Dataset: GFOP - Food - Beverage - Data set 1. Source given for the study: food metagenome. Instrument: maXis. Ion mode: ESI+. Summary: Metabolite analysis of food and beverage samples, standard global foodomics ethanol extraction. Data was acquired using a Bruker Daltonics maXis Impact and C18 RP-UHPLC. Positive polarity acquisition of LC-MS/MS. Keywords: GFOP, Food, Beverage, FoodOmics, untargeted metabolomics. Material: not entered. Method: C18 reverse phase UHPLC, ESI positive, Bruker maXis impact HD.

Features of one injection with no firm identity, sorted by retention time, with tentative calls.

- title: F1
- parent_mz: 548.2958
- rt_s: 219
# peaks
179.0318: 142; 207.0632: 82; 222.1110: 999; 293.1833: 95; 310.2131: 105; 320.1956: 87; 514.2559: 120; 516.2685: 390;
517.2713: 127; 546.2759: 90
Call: Ion C23H42N5O10+, likely [M+H]+ of C23H41N5O10; structure open. This scan alone may not settle the call. Estimated probability 0.77.

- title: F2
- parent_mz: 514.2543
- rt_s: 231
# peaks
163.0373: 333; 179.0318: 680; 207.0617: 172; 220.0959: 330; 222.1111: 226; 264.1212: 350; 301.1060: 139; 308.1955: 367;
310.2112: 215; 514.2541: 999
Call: Tentative composition C27H36N3O7+. This ion alone may not settle the call. Estimated probability 0.58.

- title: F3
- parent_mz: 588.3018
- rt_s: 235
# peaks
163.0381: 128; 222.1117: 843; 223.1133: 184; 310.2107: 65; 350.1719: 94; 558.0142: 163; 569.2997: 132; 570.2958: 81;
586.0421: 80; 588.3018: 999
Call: [M+H]+ of C29H41N5O8; a weak lead is CC(C)C(NC(=O)C1CCCN1)C(=O)NC(CCC(=O)O)C(=O)N1CCCC1C(=O)NC(Cc1ccccc1)C(=O)O or something close to it. Class: Polypeptides. This scan alone may not settle the call. Estimated probability 0.69.
Structure candidates for C29H41N5O8 [M+H]+, most likely first: CC(C)C(NC(=O)C1CCCN1)C(=O)NC(CCC(=O)O)C(=O)N1CCCC1C(=O)NC(Cc1ccccc1)C(=O)O 0.69; other 0.31

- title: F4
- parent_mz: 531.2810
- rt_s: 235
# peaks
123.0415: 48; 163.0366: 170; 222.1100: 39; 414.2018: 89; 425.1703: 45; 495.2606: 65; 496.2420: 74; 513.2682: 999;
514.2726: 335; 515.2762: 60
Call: Tentative composition C27H39N4O7+. This ion alone may not settle the call. Estimated probability 0.60.

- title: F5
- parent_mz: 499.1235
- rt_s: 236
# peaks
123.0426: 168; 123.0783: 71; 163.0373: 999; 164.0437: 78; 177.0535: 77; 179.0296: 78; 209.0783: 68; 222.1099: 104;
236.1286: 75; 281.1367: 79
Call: Main product ions: 177.0535 C10H9O3+, 163.0373 C9H7O3+. Tentative composition C25H23O11+. Estimated probability 0.82.

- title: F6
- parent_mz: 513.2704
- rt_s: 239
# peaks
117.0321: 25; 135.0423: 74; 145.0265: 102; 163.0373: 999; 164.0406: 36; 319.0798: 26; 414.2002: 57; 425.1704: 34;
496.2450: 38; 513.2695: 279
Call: Tentative composition C27H37N4O6+. Estimated probability 0.70.
Structure candidates for C27H36N4O6 [M+H]+, most likely first: NCCCNCCCCN(CCNC(=O)C=Cc1ccc(O)c(O)c1)C(=O)C=Cc1ccc(O)c(O)c1 (in silico) 0.09; NCCCNCCCNCCCN(C(=O)C=Cc1ccc(O)c(O)c1)C(=O)C=Cc1ccc(O)c(O)c1 (in silico) 0.03; other 0.88

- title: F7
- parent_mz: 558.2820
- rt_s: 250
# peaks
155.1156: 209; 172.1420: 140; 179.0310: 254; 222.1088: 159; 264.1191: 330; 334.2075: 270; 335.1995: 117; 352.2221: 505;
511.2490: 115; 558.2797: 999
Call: Assigned ions: 334.2075 C18H28N3O3+, 179.0310 C9H7O4+. Ion C29H40N3O8+, likely [M+H]+ of C29H39N3O8; structure open. Estimated probability 0.75.
Structure candidates for C29H39N3O8 [M+H]+, most likely first: N(1),N(8)-bis(sinapoyl)-spermidine, COc1cc(C=CC(=O)NCCCCNCCCNC(=O)C=Cc2cc(OC)c(O)c(OC)c2)cc(OC)c1O 0.46; COc1cc(C=CC(=O)NCCCN(CCCCN)C(=O)C=Cc2cc(OC)c(O)c(OC)c2)cc(OC)c1O 0.07; COc1cc(C=CC(=O)NCCCCN(CCCN)C(=O)C=Cc2cc(OC)c(O)c(OC)c2)cc(OC)c1O 0.05; COc1cc(C=CC(=O)N(CCCCNCCCN)C(=O)C=Cc2cc(OC)c(O)c(OC)c2)cc(OC)c1O 0.05; COc1cc(C=CC(=O)N(CCCNCCCCN)C(=O)C=Cc2cc(OC)c(O)c(OC)c2)cc(OC)c1O 0.04; other 0.33

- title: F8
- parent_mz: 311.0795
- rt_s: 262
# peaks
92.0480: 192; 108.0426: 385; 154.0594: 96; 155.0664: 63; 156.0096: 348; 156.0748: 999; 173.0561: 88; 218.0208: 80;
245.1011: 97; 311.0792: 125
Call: [M+H]+ of C12H14N4O4S; best candidate, uncertain: Sulfadimethoxine, COc1cc(NS(=O)(=O)c2ccc(N)cc2)nc(OC)n1. This scan alone may not settle the call. Estimated probability 0.63.
Structure candidates for C12H14N4O4S [M+H]+, most likely first: Sulfadimethoxine, COc1cc(NS(=O)(=O)c2ccc(N)cc2)nc(OC)n1 0.63; sulphamoprine, COc1cc(OC)nc(NS(=O)(=O)c2ccc(N)cc2)n1 0.07; Sulfadoxine, COc1ncnc(NS(=O)(=O)c2ccc(N)cc2)c1OC 0.04; other 0.26
